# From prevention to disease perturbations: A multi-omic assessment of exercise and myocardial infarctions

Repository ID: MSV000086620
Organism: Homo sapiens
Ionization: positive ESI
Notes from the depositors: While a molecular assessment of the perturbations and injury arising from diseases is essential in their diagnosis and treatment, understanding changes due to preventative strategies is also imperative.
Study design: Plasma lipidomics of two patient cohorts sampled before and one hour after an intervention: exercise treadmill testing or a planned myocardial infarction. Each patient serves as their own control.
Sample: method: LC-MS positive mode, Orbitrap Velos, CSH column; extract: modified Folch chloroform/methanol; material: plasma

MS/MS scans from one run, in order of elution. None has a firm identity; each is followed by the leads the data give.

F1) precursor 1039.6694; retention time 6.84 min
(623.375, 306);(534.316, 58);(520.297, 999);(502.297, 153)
Ion formula probably C52H101N2O14P2+. A better scan would help confirm this. Much of the strong signal is not assigned to this ion.

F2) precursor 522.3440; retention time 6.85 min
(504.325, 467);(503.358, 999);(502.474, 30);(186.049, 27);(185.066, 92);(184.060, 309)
Ion formula probably C26H51NO7P+. The selected precursor is its M+2 isotope peak.

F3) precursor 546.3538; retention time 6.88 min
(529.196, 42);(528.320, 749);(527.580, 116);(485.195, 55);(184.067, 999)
Ion formula probably C28H53NO7P+. A better scan would help confirm this. Much of the strong signal is not assigned to this ion.

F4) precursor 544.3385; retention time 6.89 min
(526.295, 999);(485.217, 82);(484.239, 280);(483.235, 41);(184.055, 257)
Ion formula C28H51NO7P+; adduct and structure open. A better scan would help confirm this. Much of the strong signal is not assigned to this ion.

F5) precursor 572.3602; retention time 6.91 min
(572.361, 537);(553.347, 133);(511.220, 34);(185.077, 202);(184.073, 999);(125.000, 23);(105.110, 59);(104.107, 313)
Probably LPC 22:5, C30H52NO7P, as [M+H]+. The selected precursor is its M+2 isotope peak.

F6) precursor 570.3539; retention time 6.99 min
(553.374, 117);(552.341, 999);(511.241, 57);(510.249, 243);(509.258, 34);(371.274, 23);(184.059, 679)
Ion formula C30H53NO7P+; adduct and structure open. A better scan would help confirm this.

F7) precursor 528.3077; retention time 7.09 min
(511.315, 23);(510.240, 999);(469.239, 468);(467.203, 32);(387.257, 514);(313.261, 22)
Ion formula C27H47NO7P+; adduct and structure open. A better scan would help confirm this.

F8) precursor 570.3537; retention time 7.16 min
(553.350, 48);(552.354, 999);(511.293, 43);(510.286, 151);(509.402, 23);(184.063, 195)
Ion formula C30H53NO7P+; adduct and structure open. A better scan would help confirm this. Much of the strong signal is not assigned to this ion.

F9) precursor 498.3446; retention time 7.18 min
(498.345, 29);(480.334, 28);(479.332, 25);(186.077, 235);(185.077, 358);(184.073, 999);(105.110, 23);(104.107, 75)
Ion formula probably C24H51NO7P+. The selected precursor is its M+2 isotope peak.

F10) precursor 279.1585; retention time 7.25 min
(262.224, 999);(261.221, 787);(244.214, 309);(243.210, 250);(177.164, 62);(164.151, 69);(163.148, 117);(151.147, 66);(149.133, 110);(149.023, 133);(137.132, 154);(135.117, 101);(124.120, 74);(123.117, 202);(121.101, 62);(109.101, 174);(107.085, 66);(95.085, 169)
Likely formula C16H22O4 ([M+H]+, ion C16H23O4+).

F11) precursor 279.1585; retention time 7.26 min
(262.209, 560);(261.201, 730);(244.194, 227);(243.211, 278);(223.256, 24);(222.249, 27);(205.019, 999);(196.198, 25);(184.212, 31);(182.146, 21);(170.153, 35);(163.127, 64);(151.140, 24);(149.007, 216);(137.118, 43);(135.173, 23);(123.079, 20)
Ion formula C16H23O4+; adduct and structure open. A better scan would help confirm this. Much of the strong signal is not assigned to this ion.

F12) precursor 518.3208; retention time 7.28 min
(518.322, 146) = precursor;(459.248, 999) = C21H41NaO7P+ (loss of C3H9N);(335.256, 27);(313.274, 693) = C19H37O3+;(146.982, 968) = C2H5NaO4P+;(104.107, 148) = C5H14NO+
Tentatively the lipid LPC 16:0 (C24H50NO7P, [M+Na]+).

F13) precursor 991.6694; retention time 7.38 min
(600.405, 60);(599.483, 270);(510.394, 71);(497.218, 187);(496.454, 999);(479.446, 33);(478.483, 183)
Ion formula C48H101N2O14P2+; adduct and structure open. A better scan would help confirm this.

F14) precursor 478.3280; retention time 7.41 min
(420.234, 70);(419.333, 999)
Ion formula C24H49NO6P+; adduct and structure open. A better scan would help confirm this.

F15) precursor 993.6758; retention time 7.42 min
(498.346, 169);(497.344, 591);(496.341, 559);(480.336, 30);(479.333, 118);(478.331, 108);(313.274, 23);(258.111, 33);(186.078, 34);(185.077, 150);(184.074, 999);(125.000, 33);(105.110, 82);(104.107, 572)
Ion formula probably C48H101N2O14P2+. The selected precursor is its M+2 isotope peak.

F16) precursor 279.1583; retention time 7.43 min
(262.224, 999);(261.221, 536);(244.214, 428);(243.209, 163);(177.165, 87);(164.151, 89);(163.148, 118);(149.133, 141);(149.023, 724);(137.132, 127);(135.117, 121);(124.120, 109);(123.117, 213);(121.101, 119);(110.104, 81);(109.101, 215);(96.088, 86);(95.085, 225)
Likely formula C16H22O4 ([M+H]+, ion C16H23O4+).

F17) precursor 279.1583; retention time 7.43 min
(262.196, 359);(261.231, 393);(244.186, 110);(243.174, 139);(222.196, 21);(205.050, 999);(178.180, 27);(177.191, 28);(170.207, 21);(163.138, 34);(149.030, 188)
Ion formula probably C16H23O4+. Much of the strong signal is not assigned to this ion.

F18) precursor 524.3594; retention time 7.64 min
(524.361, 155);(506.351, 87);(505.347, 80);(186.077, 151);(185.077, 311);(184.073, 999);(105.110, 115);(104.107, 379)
Ion formula probably C26H53NO7P+. The selected precursor is its M+2 isotope peak.

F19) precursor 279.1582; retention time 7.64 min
(262.224, 309);(261.221, 174);(244.214, 138);(243.211, 65);(177.163, 22);(163.148, 35);(162.136, 20);(149.134, 31);(149.023, 999) = C8H5O3+;(137.132, 29);(135.117, 30);(133.101, 22);(124.121, 24);(123.116, 43) = C9H15+;(109.101, 63) = C8H13+;(107.085, 27);(95.085, 40)
[M+H]+ of C16H22O4; a weak lead is Dibutyl phthalate, CCCCOC(=O)c1ccccc1C(=O)OCCCC or something close to it. A better scan would help confirm this.
Candidates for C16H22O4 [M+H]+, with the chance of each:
  0.52 Dibutyl phthalate, CCCCOC(=O)c1ccccc1C(=O)OCCCC
  0.48 other

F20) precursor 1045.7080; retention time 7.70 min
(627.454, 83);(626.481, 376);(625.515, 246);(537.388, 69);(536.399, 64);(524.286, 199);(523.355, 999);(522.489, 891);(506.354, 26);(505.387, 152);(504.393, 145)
Ion formula probably C52H105N2O14P2+. The selected precursor is its M+2 isotope peak.

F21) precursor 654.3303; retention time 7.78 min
(637.305, 336) = C33H51O8P2+ (loss of NH3);(581.242, 999) = C29H43O8P2+ (loss of C4H11N);(526.160, 38);(525.181, 226) = C25H35O8P2+;(469.086, 47);(432.962, 30);(402.994, 31);(393.088, 84);(355.053, 26);(338.943, 24);(267.132, 26);(252.271, 25);(166.990, 30);(131.131, 25)
Ion formula probably C33H54NO8P2+.
Candidates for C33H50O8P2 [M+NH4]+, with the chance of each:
  0.33 CC(C)(C)c1ccc(OP2(=O)OCC3(CO2)COP(=O)(Oc2ccc(C(C)(C)C)cc2C(C)(C)C)OC3)c(C(C)(C)C)c1
  0.67 other

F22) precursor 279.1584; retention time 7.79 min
(262.225, 196);(261.221, 119);(244.214, 109);(243.211, 44);(163.148, 27);(149.132, 22);(149.023, 999) = C8H5O3+;(137.132, 23);(135.117, 29);(123.117, 28);(109.101, 31);(95.085, 42) = C7H11+
Likely formula C16H22O4 ([M+H]+, ion C16H23O4+). Class: Benzene and substituted derivatives.
Candidates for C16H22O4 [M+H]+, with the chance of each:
  0.30 Dibutyl phthalate, CCCCOC(=O)c1ccccc1C(=O)OCCCC
  0.07 Diisobutyl phthalate, CC(C)COC(=O)c1ccccc1C(=O)OCC(C)C
  0.05 MEHP, CCCCC(CC)COC(=O)c1ccccc1C(=O)O
  0.58 other

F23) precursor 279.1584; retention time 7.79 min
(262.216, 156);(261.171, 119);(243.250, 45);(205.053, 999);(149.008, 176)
Ion formula probably C16H23O4+. Much of the strong signal is not assigned to this ion.

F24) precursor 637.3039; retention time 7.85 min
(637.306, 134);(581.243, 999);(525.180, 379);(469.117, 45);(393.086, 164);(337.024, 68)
Losses from the precursor: C4H8 to 581.243. Ranked ion formulas (unconfirmed): C29H49O15+ (score 0.74, explains 92%). Top candidate: [M+H]+ of C29H48O15. Under C29H49O15+: fragment formulas: 581.243 C25H41O15+, 525.180 C21H33O15+, 469.117 C17H25O15+, 393.086 C11H21O15+, 337.024 C7H13O15+. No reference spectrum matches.

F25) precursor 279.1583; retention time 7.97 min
(262.225, 184);(261.221, 117);(244.214, 86);(243.210, 49);(149.133, 21);(149.023, 999) = C8H5O3+;(137.132, 25);(123.117, 23);(109.101, 25);(95.085, 26)
Likely formula C16H22O4 ([M+H]+, ion C16H23O4+). A better scan would help confirm this.
Candidates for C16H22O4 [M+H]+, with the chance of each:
  0.11 Dibutyl phthalate, CCCCOC(=O)c1ccccc1C(=O)OCCCC
  0.06 Diisobutyl phthalate, CC(C)COC(=O)c1ccccc1C(=O)OCC(C)C
  0.83 other
